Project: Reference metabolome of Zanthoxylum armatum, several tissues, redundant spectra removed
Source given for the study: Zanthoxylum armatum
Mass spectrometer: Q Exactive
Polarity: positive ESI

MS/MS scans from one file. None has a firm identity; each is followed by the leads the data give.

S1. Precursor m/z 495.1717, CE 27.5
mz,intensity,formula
181.050,52,C9H9O4+
193.050,55,C10H9O4+
205.050,100,C11H9O4+
219.066,42,C12H11O4+
223.060,42,C11H11O5+
247.060,80,C13H11O5+
259.060,42,C14H11O5+
289.071,40,
325.092,41,
327.111,45,
339.109,57,
381.119,54,C18H21O9+
393.119,50,C19H21O9+
459.150,47,C20H27O12+
Interpretation: Tentative composition C20H31O14+.

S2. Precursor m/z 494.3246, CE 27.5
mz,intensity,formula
55.055,9,C4H7+
57.034,5,C3H5O+
67.055,19,C5H7+
69.071,10,C5H9+
79.055,5,C6H7+
81.071,22,C6H9+
83.086,6,C6H11+
93.070,9,C7H9+
95.086,18,C7H11+
109.101,6,C8H13+
113.000,27,CH6O4P+
169.027,20,C4H10O5P+
322.310,7,C21H40NO+
337.274,100,C21H37O3+
Interpretation: Ion C24H49NO7P+, likely [M+NH4]+ of C24H45O7P; structure open.

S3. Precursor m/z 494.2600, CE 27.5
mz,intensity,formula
81.071,3,
85.065,6,C5H9O+
93.071,6,C7H9+
95.086,4,
99.081,4,
107.086,8,C8H11+
109.102,14,C8H13+
119.086,5,C9H11+
135.117,21,C10H15+
149.133,5,C11H17+
151.039,5,C8H7O3+
153.128,13,C10H17O+
175.149,9,C13H19+
211.170,100,C13H23O2+
Interpretation: Ion C22H40NO11+, likely [M+NH4]+ of C22H36O11; structure open.
